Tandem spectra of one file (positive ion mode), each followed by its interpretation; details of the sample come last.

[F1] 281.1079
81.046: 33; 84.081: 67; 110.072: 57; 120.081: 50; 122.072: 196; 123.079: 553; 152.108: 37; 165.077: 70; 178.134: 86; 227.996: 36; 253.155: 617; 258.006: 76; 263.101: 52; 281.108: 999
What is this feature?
By mass alone: 152.108 C9H14NO+, 120.081 C8H10N+, 84.081 C5H10N+. tR 101 s.

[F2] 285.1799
84.081: 368 = C5H10N+; 86.097: 121 = C5H12N+; 98.061: 117 = C5H8NO+; 126.092: 999 = C7H12NO+; 128.107: 89 = C7H14NO+; 130.087: 191 = C6H12NO2+; 134.097: 267 = C9H12N+; 178.087: 110; 205.047: 205; 208.061: 129; 234.065: 109; 239.175: 358 = C13H23N2O2+; 241.118: 162 = C11H17N2O4+; 285.181: 849 = precursor
Annotation?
Best ion formula, uncertain: C14H25N2O4+. Another ion of the same compound would help confirm this. Estimated probability 0.57. tR 116 s.

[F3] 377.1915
86.097: 119 = C5H12N+; 97.029: 81 = C5H5O2+; 98.060: 60 = C5H8NO+; 132.102: 124 = C6H14NO2+; 182.081: 63 = C9H12NO3+; 211.144: 56 = C11H19N2O2+; 215.140: 56 = C10H19N2O3+; 233.150: 57 = C10H21N2O4+; 257.150: 64 = C12H21N2O4+; 295.165: 110 = C15H23N2O4+; 311.160: 999 = C15H23N2O5+; 341.171: 201 = C16H25N2O6+; 359.181: 82 = C16H27N2O7+; 377.187: 89
What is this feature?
Best ion formula, uncertain: C16H29N2O8+. Class: Carboxylic acids and derivatives. Estimated probability 0.72. tR 108 s.

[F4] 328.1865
83.061: 60 = C4H7N2+; 84.081: 63 = C5H10N+; 95.061: 80 = C5H7N2+; 110.072: 523 = C5H8N3+; 116.071: 57 = C5H10NO2+; 126.091: 51 = C7H12NO+; 133.032: 75; 156.077: 228 = C6H10N3O2+; 178.979: 188; 196.989: 58; 253.155: 122 = C13H21N2O3+; 278.186: 101; 304.942: 65; 328.188: 999 = precursor
Best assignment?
Best ion formula, uncertain: C15H26N3O5+. Class: Carboxylic acids and derivatives. Estimated probability 0.70. tR 117 s.

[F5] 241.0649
98.061: 133 = C5H8NO+; 126.055: 46 = C6H8NO2+; 144.081: 999 = C10H10N+ (piece *CCc1c[nH]c2ccccc12); 161.107: 103 = C10H13N2+ (piece *NCCc1c[nH]c2ccccc12); 195.000: 46; 224.038: 44 = C10H10NO3S+
Best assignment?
Likely 2-(1H-indol-3-yl)ethylsulfamic acid, O=S(=O)(O)NCCc1c[nH]c2ccccc12 (C10H12N2O3S, [M+H]+). Estimated probability 0.74. tR 114 s.
Ranked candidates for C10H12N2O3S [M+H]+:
0.74 2-(1H-indol-3-yl)ethylsulfamic acid, O=S(=O)(O)NCCc1c[nH]c2ccccc12
0.26 other

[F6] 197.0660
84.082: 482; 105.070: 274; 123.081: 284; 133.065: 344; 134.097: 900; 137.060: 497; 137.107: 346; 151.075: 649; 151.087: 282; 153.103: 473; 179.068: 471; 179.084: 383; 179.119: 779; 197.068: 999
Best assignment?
Unassigned. tR 106 s.

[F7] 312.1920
84.081: 49 = C5H10N+; 100.076: 47 = C5H10NO+; 116.071: 240 = C5H10NO2+; 153.055: 46 = C8H9O3+; 163.123: 47 = C10H15N2+; 197.128: 106 = C10H17N2O2+; 213.124: 999 = C10H17N2O3+; 248.128: 118 = C14H18NO3+; 276.123: 127; 288.969: 261; 294.133: 171; 295.165: 165 = C15H23N2O4+; 306.980: 182; 312.192: 202 = precursor
What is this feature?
[M+H]+ of C15H25N3O4; probably Val-pro-pro, CC(C)C(N)C(=O)N1CCCC1C(=O)N1CCCC1C(=O)O or a near isomer. Estimated probability 0.77. tR 112 s.
Ranked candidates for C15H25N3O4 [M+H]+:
0.33 Val-pro-pro, CC(C)C(N)C(=O)N1CCCC1C(=O)N1CCCC1C(=O)O
0.04 NCCCCC(=O)N1CCCC1C(=O)N1CCCC1C(=O)O (in silico)
0.63 other

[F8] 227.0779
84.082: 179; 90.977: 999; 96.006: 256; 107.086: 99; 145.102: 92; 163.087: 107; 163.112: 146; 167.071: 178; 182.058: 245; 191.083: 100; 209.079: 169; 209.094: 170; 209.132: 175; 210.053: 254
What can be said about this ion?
By mass alone: 107.086 C8H11+, 84.082 C5H10N+. tR 116 s.

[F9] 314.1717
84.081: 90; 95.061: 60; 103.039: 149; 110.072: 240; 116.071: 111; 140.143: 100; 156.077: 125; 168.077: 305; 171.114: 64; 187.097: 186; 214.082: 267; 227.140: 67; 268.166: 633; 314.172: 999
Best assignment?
Neutral losses: CH2O2 to 268.166. By mass alone: 168.077 C7H10N3O2+, 156.077 C6H10N3O2+, 140.143 C9H18N+, 116.071 C5H10NO2+, 103.039 C4H7O3+, 95.061 C5H7N2+, 84.081 C5H10N+. tR 110 s.

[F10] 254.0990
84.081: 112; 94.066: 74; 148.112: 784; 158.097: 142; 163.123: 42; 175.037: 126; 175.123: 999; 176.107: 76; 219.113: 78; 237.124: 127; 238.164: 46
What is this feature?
By mass alone: 94.066 C6H8N+, 84.081 C5H10N+. tR 110 s.

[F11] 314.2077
84.082: 59 = C5H10N+; 95.061: 53 = C5H7N2+; 103.039: 111 = C4H7O3+; 110.072: 656 = C5H8N3+; 116.071: 87 = C5H10NO2+; 156.077: 442 = C6H10N3O2+; 171.113: 48 = C8H15N2O2+; 182.050: 274; 187.097: 134 = C9H15O4+; 199.108: 47 = C9H15N2O3+; 209.027: 131; 227.140: 70 = C11H19N2O3+; 268.165: 105 = C13H22N3O3+; 314.207: 999 = precursor
Annotation?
Best ion formula, uncertain: C15H28N3O4+. Another ion of the same compound would help confirm this. Estimated probability 0.85. tR 102 s.

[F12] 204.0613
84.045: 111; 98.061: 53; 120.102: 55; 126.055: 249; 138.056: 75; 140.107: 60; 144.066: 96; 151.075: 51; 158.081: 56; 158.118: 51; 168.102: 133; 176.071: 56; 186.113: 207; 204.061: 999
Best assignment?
By mass alone: 138.056 C7H8NO2+, 126.055 C6H8NO2+. tR 110 s.

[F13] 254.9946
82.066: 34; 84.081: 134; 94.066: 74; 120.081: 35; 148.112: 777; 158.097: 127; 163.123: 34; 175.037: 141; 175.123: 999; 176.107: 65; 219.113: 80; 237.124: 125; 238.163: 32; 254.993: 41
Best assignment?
No confident match or formula. tR 113 s.

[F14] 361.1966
81.034: 999 = C5H5O+; 84.081: 72 = C5H10N+; 86.097: 102 = C5H12N+; 111.045: 158 = C6H7O2+; 116.071: 46 = C5H10NO2+; 122.060: 53 = C7H8NO+; 154.087: 57 = C8H12NO2+; 166.086: 46 = C9H12NO2+; 202.108: 45; 215.140: 51 = C10H19N2O3+; 313.176: 585 = C16H21N6O+; 325.176: 183 = C17H21N6O+; 343.186: 56; 361.193: 103
What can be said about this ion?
Best ion formula, uncertain: C17H25N6O3+. This scan alone may not settle the call. Estimated probability 0.66. tR 99 s.
Ranked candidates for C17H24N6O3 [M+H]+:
0.26 N=C(N)NCCCC(N)C(=O)NC(Cc1c[nH]c2ccccc12)C(=O)O
0.09 tryptophylarginine, NC(N)=NCCCC(NC(=O)C(N)Cc1c[nH]c2ccccc12)C(=O)O
0.65 other

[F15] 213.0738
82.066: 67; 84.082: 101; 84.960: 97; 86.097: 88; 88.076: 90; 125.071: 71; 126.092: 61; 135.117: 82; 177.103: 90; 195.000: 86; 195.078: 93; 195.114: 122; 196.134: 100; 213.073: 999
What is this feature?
By mass alone: 82.066 C5H8N+. tR 111 s.

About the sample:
Species: Mus musculus
Mass spectrometer: Q Exactive
Study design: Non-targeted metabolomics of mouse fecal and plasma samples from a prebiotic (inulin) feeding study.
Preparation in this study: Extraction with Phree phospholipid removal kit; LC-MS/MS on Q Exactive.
Treatment: inulin prebiotic
Extract: Phree phospholipid removal kit
Material: feces
Study: Plasma and Fecal Samples
